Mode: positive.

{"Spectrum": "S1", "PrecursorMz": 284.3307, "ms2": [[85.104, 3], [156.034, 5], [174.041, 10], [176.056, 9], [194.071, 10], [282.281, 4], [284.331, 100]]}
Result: Best ion formula, uncertain: C19H42N+. This scan alone may not settle the call. RT = 450 s

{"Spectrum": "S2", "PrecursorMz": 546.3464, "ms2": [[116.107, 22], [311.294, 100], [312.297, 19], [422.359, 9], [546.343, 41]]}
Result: Candidate ion formulas, none certain: C28H54NO5P2+ 0.08. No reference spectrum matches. RT = 471 s

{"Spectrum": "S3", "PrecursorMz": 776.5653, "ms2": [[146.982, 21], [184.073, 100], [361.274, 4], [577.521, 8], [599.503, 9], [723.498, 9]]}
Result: Fragments: 599.503 C39H67O4+, 577.521 C37H69O4+, 361.274 C23H37O3+. Best ion formula, uncertain: C45H79NO7P+. Estimated probability 0.63. RT = 522 s

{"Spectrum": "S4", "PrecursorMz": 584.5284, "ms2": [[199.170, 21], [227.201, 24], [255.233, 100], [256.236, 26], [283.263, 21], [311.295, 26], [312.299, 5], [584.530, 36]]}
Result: Candidate ion formulas, none certain: C35H70NO5+ 0.33. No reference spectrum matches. RT = 624 s

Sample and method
Organism or sample type: Mus musculus
MS platform: impact
Preparation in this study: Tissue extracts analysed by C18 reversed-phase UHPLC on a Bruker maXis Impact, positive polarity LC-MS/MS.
Material: uterus
Method: C18 RP-UHPLC positive maXis Impact
Accession: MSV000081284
